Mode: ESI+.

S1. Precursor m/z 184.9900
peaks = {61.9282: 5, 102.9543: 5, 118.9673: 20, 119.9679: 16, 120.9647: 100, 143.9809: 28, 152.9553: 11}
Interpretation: Likely inorganic or metal-containing ion. It comes off at 549 s.

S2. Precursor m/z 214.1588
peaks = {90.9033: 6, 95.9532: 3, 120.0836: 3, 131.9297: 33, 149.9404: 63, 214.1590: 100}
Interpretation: Likely inorganic or metal-containing ion. It comes off at 550 s.

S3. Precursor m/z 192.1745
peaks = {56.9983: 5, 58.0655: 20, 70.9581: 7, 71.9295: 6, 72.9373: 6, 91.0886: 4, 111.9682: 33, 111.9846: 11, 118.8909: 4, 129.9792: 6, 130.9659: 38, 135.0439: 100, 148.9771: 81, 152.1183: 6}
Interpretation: Ion formula C13H22N+; adduct and structure open. This scan alone may not settle the call. Much of the strong signal is not assigned to this ion. It comes off at 551 s.

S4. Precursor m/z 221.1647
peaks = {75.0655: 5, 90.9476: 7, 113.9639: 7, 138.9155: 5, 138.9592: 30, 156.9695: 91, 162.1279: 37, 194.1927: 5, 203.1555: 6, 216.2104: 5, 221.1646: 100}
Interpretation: Likely inorganic or metal-containing ion. It comes off at 557 s.

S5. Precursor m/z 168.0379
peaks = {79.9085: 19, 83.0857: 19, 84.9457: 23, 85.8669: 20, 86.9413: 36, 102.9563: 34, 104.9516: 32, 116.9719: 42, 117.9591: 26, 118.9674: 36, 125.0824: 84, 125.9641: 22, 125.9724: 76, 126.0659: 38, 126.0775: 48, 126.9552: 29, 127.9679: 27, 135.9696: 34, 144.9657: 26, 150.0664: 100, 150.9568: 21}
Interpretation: Not annotated. It comes off at 559 s.

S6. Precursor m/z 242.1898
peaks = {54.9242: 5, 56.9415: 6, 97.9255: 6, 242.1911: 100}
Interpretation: Best ion formula, uncertain: C17H24N+. It comes off at 560 s.

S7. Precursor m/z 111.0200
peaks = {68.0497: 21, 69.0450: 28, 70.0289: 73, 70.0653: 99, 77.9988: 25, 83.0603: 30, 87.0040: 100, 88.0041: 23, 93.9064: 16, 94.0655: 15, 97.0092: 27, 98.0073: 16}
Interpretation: Not annotated. It comes off at 564 s.

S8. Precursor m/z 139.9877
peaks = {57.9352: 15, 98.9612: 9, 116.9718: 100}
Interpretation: Likely inorganic or metal-containing ion. It comes off at 564 s.

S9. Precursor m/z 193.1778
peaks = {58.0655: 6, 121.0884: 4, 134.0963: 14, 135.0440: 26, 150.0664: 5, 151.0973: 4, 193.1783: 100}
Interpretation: Best ion formula, uncertain: C13H22N+. What was isolated is the M+1 isotope of that ion. It comes off at 565 s.

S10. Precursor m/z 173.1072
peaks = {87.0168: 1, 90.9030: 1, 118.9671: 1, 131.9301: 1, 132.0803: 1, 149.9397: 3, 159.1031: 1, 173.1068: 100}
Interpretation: Best ion formula, uncertain: C11H13N2+. This scan alone may not settle the call. It comes off at 565 s.

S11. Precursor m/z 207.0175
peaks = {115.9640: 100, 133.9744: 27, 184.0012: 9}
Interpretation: Likely inorganic or metal-containing ion. It comes off at 566 s.

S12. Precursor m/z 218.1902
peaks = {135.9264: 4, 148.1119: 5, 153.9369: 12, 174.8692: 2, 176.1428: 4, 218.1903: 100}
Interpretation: Best ion formula, uncertain: C15H24N+. It comes off at 567 s.

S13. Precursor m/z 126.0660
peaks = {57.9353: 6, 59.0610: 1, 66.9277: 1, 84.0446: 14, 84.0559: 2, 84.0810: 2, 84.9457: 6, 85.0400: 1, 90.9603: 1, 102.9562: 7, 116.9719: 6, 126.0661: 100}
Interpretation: C5H8N3O+; most likely C5H7N3O as [M+H]+. No structure assigned. It comes off at 568 s.

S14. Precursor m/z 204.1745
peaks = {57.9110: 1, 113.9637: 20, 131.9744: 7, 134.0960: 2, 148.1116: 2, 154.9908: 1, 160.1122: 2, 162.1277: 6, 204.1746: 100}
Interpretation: Best ion formula, uncertain: C14H22N+. This scan alone may not settle the call. It comes off at 572 s.

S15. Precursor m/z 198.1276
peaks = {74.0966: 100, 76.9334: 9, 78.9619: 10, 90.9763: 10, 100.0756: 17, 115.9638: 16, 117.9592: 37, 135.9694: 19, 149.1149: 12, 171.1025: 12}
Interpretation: Best ion formula, uncertain: C14H16N+. This scan alone may not settle the call. Much of the strong signal is not assigned to this ion. It comes off at 572 s.

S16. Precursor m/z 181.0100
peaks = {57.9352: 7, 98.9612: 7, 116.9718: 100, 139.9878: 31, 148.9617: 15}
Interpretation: Likely inorganic or metal-containing ion. It comes off at 573 s.

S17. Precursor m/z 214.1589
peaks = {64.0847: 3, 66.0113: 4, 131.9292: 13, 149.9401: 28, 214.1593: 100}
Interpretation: Likely inorganic or metal-containing ion. This scan alone may not settle the call. It comes off at 574 s.

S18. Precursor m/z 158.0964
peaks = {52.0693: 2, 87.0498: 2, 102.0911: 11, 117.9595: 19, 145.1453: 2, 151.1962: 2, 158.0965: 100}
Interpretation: Likely inorganic or metal-containing ion. This scan alone may not settle the call. It comes off at 575 s.

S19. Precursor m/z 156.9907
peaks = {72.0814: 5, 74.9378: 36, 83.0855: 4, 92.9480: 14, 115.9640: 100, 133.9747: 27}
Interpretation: Likely inorganic or metal-containing ion. It comes off at 576 s.

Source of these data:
Organism or sample type: Rattus norvegicus
Acquired on: Q Exactive
Preparation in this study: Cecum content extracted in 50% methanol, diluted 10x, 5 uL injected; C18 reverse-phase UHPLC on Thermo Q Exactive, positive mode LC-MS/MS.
Setting: site NY
Material: cecum
Method: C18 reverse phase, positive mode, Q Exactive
Extract: 50% MeOH
Project: CMI - SEED - Cecum Metabolomics
MassIVE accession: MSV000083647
